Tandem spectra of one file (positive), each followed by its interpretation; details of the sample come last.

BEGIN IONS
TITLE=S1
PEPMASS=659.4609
223.1445 17 C12H19N2O2+
260.1675 5
269.1509 8
307.2007 7 C15H28N2NaO3+
335.2708 5
353.2065 10
357.2496 5
381.2755 7 C21H37N2O4+
382.2796 5 C18H40NO7+
443.3279 11
465.3323 17
487.3172 8 C26H44N2NaO5+ (loss of C10H20O2)
577.4598 11 C34H61N2O5+ (loss of C2H3NaO2)
578.4745 6
599.4379 47
600.4423 21
601.4489 8
659.4593 100
END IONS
Best ion formula, uncertain: C36H64N2NaO7+. (p = 0.61). Retention 10.1 min.

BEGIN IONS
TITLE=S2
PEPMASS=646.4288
216.1386 4 C14H18NO+
223.0966 3 C12H15O4+
234.1488 5 C14H20NO2+
244.1334 3 C15H18NO2+
262.1440 11 C15H20NO3+
280.1543 9 C15H22NO4+
298.1645 2
414.2631 5 C23H37NNaO4+
474.2850 9 C25H41NNaO6+ (loss of C10H20O2)
475.2844 3
526.3887 3
534.3034 6 C27H45NNaO8+ (loss of C8H16)
535.3093 2
586.4081 18 C33H57NNaO6+ (loss of C2H4O2)
587.4131 8
590.4038 2 C32H57NNaO7+ (loss of C3H4O)
644.4131 5
646.4285 100 C35H61NNaO8+ precursor
END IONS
Best ion formula, uncertain: C35H61NNaO8+. (p = 0.69). Retention 9.7 min.

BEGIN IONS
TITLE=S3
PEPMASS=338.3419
69.0710 60 C5H9+
83.0872 89
93.0708 45 C7H9+
95.0873 49
97.1022 100 C7H13+
100.0768 49 C5H10NO+
107.0863 44 C8H11+
111.0812 46 C7H11O+
111.1174 46 C8H15+
114.0919 42 C6H12NO+
121.1017 57 C9H13+
125.0970 43 C8H13O+
128.1076 58 C7H14NO+
135.1171 78 C10H15+
149.1322 63 C11H17+ (loss of C11H27NO)
163.1488 37 C12H19+ (loss of C10H25NO)
321.3146 45
338.3423 92 C22H44NO+ precursor
END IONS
Likely formula C22H43NO ([M+H]+, ion C22H44NO+). Class: Fatty Acyls. (p = 0.97). Retention 10.0 min.

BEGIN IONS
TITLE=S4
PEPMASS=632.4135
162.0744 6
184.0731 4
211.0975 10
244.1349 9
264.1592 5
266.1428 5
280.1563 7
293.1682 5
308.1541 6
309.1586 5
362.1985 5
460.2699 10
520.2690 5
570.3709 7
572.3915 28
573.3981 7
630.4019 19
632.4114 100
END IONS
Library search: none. Formula: undetermined. Retention 9.6 min.

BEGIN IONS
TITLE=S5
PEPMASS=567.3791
321.1598 10 C20H21N2O2+
322.1673 8 C17H24NO5+
323.1673 3
334.1693 4
335.1771 2
347.1828 2
359.1896 2
415.2746 3
433.2854 100 C28H37N2O2+ (loss of C6H14O3)
434.2890 35
435.2930 3
454.2477 3
459.3006 4
491.3259 3
492.3282 3
496.2918 4
567.3804 41 C34H51N2O5+ precursor
END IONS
Likely formula C34H50N2O5 ([M+H]+, ion C34H51N2O5+). (p = 0.80). Retention 10.0 min.

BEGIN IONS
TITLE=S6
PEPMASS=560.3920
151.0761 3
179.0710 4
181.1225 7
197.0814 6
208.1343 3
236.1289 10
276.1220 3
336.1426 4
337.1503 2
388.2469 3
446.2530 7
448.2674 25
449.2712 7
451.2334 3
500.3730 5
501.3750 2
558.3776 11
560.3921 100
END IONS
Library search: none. Formula: undetermined. Neutral losses: C2H4O2 to 500.3730. Low-mass fragments fit 151.0761 C9H11O2+. Retention 9.7 min.

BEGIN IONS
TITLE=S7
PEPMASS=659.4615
223.1456 4
269.1496 9 C13H21N2O4+
270.1560 3 C10H24NO7+
333.1412 2
334.1272 4 C15H21NNaO6+
353.2057 8 C16H30N2NaO5+
381.2738 5 C19H38N2NaO4+
417.2739 4 C22H38N2NaO4+
465.3352 6
466.3414 2
547.3382 8 C28H48N2NaO7+ (loss of C8H16)
548.3395 3
577.4572 6
578.4634 3
599.4388 19 C34H60N2NaO5+ (loss of C2H4O2)
600.4432 6
601.4484 2
659.4608 100 C36H64N2NaO7+ precursor
END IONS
Likely formula C36H64N2O7 ([M+Na]+, ion C36H64N2NaO7+). (p = 0.89). Retention 9.8 min.

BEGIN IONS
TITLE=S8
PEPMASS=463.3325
126.1302 1
210.1027 1
224.0675 1
238.0729 2
239.0808 6
240.0847 2
251.0789 1
252.0888 1
253.0965 1
276.1047 1
324.1996 1
350.2036 2
351.2066 17 C22H27N2O2+ (loss of C8H16)
352.2086 2
353.2151 1
364.2124 1
374.2096 2
463.3328 100 C30H43N2O2+ precursor
END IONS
Likely formula C30H42N2O2 ([M+H]+, ion C30H43N2O2+). (p = 0.93). Retention 10.0 min.
Structure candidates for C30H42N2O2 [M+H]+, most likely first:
1,4-bis(octylamino)anthracene-9,10-dione, CCCCCCCCNc1ccc(NCCCCCCCC)c2c1C(=O)c1ccccc1C2=O: 19%
1,4-bis(2-ethylhexylamino)anthracene-9,10-dione, CCCCC(CC)CNc1ccc(NCC(CC)CCCC)c2c1C(=O)c1ccccc1C2=O: 13%
1,5-bis(octylamino)anthracene-9,10-dione, CCCCCCCCNc1cccc2c1C(=O)c1cccc(NCCCCCCCC)c1C2=O: 12%
1,8-bis(octylamino)anthracene-9,10-dione, CCCCCCCCNc1cccc2c1C(=O)c1c(NCCCCCCCC)cccc1C2=O: 7%
not listed: 49%

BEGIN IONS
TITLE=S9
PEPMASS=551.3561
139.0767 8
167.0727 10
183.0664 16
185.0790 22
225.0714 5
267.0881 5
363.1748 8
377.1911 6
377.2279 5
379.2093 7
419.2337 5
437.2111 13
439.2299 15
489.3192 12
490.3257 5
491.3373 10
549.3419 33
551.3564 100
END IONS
Best ion formula, uncertain: C31H51O8+. This scan alone may not settle the call. Retention 9.5 min.

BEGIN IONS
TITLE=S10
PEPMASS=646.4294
205.0864 2 C12H13O3+
207.1377 2 C13H19O2+
216.0984 1
223.0949 1 C10H16NaO4+
234.1481 9 C12H21NNaO2+
235.1542 1
241.1071 3 C12H17O5+
262.1438 4 C15H20NO3+
280.1558 9 C15H22NO4+
362.1559 1
474.2843 5 C25H41NNaO6+ (loss of C10H20O2)
534.3046 8 C27H45NNaO8+ (loss of C8H16)
535.3121 2 C27H46NNaO8+•
586.4087 10 C33H57NNaO6+ (loss of C2H4O2)
587.4155 4 C33H58NNaO6+•
589.3803 1
644.4147 5
646.4291 100 C35H61NNaO8+ precursor
END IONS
Likely formula C35H61NO8 ([M+Na]+, ion C35H61NNaO8+). This scan alone may not settle the call. (p = 0.70). Retention 9.7 min.

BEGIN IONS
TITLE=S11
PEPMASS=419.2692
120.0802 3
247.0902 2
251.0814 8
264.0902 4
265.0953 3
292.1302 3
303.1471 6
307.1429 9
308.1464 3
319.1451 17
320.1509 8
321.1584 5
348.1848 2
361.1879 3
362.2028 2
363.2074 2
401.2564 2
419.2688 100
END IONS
Best ion formula, uncertain: C27H35N2O2+. This scan alone may not settle the call. Retention 10.1 min.

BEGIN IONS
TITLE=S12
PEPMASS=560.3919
163.1130 3 C11H15O+
190.1229 6 C12H16NO+
197.0811 8 C10H13O4+
208.1333 4 C12H18NO2+
236.1273 19 C11H19NNaO3+
237.1307 3
254.1386 6 C13H20NO4+
305.1739 6 C16H26NaO4+
388.2453 15 C21H35NNaO4+ (loss of C10H20O2)
389.2485 4
446.2508 5 C23H37NNaO6+ (loss of C8H18)
448.2665 12 C23H39NNaO6+ (loss of C8H16)
449.2707 3
498.3577 3
500.3712 27 C29H51NNaO4+ (loss of C2H4O2)
501.3752 7
558.3777 13
560.3918 100 C31H55NNaO6+ precursor
END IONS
Likely formula C31H55NO6 ([M+Na]+, ion C31H55NNaO6+). (p = 0.83). Retention 9.7 min.

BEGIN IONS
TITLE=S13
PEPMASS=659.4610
223.1449 9 C12H19N2O2+
269.1507 6 C13H21N2O4+
333.1409 4
334.1300 3 C17H20NO6+
335.1980 3
353.2085 5
357.2534 2
381.2733 4 C19H38N2NaO4+
417.2758 3 C24H37N2O4+
443.3282 3 C27H43N2O3+
465.3326 7
487.3228 3
547.3367 6 C28H48N2NaO7+ (loss of C8H16)
548.3407 3
577.4574 6
599.4407 15 C34H60N2NaO5+ (loss of C2H4O2)
600.4460 8
659.4609 100 C36H64N2NaO7+ precursor
END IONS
Likely formula C36H64N2O7 ([M+Na]+, ion C36H64N2NaO7+). This scan alone may not settle the call. (p = 0.84). Retention 10.0 min.

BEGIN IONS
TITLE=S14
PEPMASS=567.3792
237.1052 3
263.0814 2
265.0976 3
307.1812 4
310.3117 3
321.1608 10 C20H21N2O2+
322.1674 7 C17H24NO5+
335.1715 3
347.1743 4
397.1782 3
415.2758 6
433.2849 100 C28H37N2O2+ (loss of C6H14O3)
434.2886 37
435.2939 4
454.2461 6
459.3026 3
496.2859 2
567.3804 34 C34H51N2O5+ precursor
END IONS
Likely formula C34H50N2O5 ([M+H]+, ion C34H51N2O5+). (p = 0.80). Retention 10.0 min.

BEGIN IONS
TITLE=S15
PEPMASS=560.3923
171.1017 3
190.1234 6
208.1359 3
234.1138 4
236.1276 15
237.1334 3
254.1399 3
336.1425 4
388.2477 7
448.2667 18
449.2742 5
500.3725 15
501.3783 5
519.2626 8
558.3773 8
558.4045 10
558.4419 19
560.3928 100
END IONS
Best ion formula, uncertain: C31H55NNaO6+. This scan alone may not settle the call. Retention 9.8 min.

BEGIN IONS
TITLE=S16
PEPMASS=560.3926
190.1224 6 C12H16NO+
208.1332 3 C12H18NO2+
216.1003 3 C11H15NNaO2+
218.1175 2 C13H16NO2+
236.1280 18 C13H18NO3+
237.1304 2
254.1402 3 C13H20NO4+
276.1221 2 C13H19NNaO4+
305.1743 3
336.1442 2 C15H23NNaO6+
388.2463 11 C21H35NNaO4+ (loss of C10H20O2)
389.2499 3
448.2674 13 C23H39NNaO6+ (loss of C8H16)
449.2720 4
500.3709 18 C29H51NNaO4+ (loss of C2H4O2)
501.3749 7
558.3796 3
560.3926 100 C31H55NNaO6+ precursor
END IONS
Likely formula C31H55NO6 ([M+Na]+, ion C31H55NNaO6+). (p = 0.83). Retention 9.8 min.

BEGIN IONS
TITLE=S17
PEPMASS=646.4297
205.0873 2 C12H13O3+
207.1398 2
216.1016 2 C13H14NO2+
223.0935 2
234.1498 11 C14H20NO2+
262.1436 4 C15H20NO3+
280.1544 7 C15H22NO4+
281.1606 3
391.2072 2
474.2836 6 C25H41NNaO6+ (loss of C10H20O2)
475.2875 3
534.3035 6 C27H45NNaO8+ (loss of C8H16)
586.4091 15 C33H57NNaO6+ (loss of C2H4O2)
587.4147 5
589.3743 2 C32H54NaO8+ (loss of C3H7N)
590.3995 2
644.4167 6
646.4299 100 C35H61NNaO8+ precursor
END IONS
Best ion formula, uncertain: C35H61NNaO8+. This scan alone may not settle the call. (p = 0.71). Retention 9.6 min.

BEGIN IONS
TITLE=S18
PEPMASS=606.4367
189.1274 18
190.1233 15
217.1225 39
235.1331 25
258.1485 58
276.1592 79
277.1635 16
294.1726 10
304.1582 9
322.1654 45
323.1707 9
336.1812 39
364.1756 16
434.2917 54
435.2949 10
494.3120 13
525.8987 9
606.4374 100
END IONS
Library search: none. Formula: undetermined. Retention 10.0 min.

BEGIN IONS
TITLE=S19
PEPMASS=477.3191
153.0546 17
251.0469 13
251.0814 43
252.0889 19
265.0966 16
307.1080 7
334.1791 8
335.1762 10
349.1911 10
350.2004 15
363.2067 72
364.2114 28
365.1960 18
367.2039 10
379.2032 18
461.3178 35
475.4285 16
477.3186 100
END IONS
Best ion formula, uncertain: C26H46NaO6+. This scan alone may not settle the call. Some main peaks are unassigned, so the spectrum may be mixed. Retention 9.7 min.

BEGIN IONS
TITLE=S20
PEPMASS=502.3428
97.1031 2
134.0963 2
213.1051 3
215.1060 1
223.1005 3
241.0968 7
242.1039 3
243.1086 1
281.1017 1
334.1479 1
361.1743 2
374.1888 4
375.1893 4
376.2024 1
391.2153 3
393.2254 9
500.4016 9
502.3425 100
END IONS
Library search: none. Formula: undetermined. Low-mass fragments fit 134.0963 C9H12N+. Retention 9.6 min.

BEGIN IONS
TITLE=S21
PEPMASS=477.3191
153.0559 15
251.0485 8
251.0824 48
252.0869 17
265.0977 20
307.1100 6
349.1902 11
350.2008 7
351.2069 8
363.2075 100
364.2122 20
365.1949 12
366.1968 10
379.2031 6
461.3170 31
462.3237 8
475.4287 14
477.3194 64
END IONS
Best ion formula, uncertain: C26H46NaO6+. This scan alone may not settle the call. Some main peaks are unassigned, so the spectrum may be mixed. Retention 9.7 min.

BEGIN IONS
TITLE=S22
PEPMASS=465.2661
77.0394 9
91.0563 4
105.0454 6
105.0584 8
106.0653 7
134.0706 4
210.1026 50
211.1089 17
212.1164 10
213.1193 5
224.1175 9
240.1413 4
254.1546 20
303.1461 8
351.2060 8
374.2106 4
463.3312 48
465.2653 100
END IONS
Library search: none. Formula: undetermined. Low-mass fragments fit 106.0653 C7H8N+, 105.0454 C6H5N2+, 77.0394 C6H5+. Retention 9.9 min.

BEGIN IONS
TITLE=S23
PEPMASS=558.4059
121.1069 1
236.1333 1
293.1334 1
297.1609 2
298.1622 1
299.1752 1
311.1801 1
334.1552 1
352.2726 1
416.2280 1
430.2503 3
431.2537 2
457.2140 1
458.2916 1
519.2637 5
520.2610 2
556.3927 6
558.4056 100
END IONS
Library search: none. Formula: undetermined. Retention 10.0 min.

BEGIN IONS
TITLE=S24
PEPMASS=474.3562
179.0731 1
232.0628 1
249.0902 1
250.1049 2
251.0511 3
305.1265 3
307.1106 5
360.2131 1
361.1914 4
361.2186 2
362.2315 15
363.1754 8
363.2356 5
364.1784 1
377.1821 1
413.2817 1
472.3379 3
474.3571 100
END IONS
Best ion formula, uncertain: C29H48NO4+. This scan alone may not settle the call. Retention 9.9 min.

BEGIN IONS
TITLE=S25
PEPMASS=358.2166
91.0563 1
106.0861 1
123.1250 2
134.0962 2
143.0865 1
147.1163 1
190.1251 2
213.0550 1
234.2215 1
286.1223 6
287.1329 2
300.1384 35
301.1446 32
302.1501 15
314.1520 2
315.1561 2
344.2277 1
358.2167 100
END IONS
Likely formula C25H27NO ([M+H]+, ion C25H28NO+). Retention 10.0 min.

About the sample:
Acquired on: impact
Preparation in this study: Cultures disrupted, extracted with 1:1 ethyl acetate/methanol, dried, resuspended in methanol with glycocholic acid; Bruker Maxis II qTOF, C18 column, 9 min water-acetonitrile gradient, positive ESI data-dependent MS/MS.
Medium: Romling artificial sputum medium
Setting: static 24-well plate, 37 C
Time: 72 h
Run type: medium control
Project: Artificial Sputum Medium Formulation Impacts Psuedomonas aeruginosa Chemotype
